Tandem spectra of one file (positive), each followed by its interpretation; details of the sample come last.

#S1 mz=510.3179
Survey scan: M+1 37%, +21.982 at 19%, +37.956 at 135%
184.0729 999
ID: Probably PC 16:0, C24H48NO8P, as [M+H]+. It comes off at 1.5 min. Collision energy 25.

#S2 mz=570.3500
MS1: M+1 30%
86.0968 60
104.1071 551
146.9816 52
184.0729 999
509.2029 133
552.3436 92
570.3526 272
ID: Formula candidates: C28H54NNaO7P+ (score 0.54, explains 83%). Top candidate: [M+Na]+ of C28H54NO7P. Small ions: 104.1071 C5H14NO+, 86.0968 C5H12N+. Possible markers: 104.1071 (choline). It comes off at 1.6 min. Collision energy 25.

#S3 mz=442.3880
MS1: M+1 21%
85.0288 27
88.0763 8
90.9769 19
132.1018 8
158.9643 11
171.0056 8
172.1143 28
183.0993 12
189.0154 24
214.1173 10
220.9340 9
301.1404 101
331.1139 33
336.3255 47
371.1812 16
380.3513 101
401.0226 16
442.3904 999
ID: Small ions: 132.1018 C6H14NO2+, 85.0288 C4H5O2+. It comes off at 1.6 min. Collision energy 25.

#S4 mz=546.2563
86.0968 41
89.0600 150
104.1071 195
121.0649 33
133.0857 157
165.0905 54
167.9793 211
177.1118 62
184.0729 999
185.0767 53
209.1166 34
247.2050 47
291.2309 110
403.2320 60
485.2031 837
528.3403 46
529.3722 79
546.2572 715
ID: Small ions: 133.0857 C6H13O3+, 104.1071 C5H14NO+, 89.0600 C4H9O2+. Possible markers: 133.0857 (polyethylene glycol unit), 104.1071 (choline). The spectrum may be mixed. It comes off at 1.6 min. Collision energy 25.

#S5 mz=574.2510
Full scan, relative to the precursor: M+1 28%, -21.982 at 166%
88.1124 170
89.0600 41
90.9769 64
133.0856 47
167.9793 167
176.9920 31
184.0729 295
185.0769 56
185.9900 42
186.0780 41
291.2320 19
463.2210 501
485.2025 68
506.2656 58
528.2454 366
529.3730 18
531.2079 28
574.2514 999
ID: Small ions: 133.0856 C6H13O3+, 89.0600 C4H9O2+, 88.1124 C5H14N+. It comes off at 1.6 min. Collision energy 25.

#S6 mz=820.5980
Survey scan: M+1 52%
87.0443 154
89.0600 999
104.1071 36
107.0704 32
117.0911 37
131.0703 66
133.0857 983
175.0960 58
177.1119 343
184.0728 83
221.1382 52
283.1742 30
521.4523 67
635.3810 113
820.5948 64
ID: Small ions: 133.0857 C6H13O3+, 131.0703 C6H11O3+, 89.0600 C4H9O2+, 87.0443 C4H7O2+. Possible markers: 133.0857 (polyethylene glycol unit), 89.0600 (polyethylene glycol unit). It comes off at 1.6 min. Collision energy 25.

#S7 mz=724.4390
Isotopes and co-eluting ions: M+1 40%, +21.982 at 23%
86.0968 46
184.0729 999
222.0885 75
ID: Formula candidates: C35H67NO12P+ (score 0.40, explains 86%). It comes off at 1.6 min. Collision energy 25.

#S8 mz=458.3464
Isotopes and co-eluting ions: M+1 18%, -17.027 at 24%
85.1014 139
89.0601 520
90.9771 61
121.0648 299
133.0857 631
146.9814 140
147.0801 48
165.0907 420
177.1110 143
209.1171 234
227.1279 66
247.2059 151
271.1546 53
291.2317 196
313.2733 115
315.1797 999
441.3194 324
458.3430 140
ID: Fragment formulas: 315.1797 C16H27O6+, 165.0907 C10H13O2+, 121.0648 C8H9O+. [M+NH4]+ of C25H44O6; a weak lead is CCCCCCCCCc1ccc(OCCOCCOCCOCCOCCO)cc1 or something close to it. It comes off at 1.7 min. Collision energy 25.
Candidates for C25H44O6 [M+NH4]+, with the chance of each: CCCCCCC(C)(C)c1ccc(OCCOCCOCCOCCOCCO)cc1 (28%); CCCCCCCCCc1ccc(OCCOCCOCCOCCOCCO)cc1 (14%); not listed (58%)

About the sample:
Source: Homo sapiens
Instrument: ABI Sciex 6600 TripleTOF
This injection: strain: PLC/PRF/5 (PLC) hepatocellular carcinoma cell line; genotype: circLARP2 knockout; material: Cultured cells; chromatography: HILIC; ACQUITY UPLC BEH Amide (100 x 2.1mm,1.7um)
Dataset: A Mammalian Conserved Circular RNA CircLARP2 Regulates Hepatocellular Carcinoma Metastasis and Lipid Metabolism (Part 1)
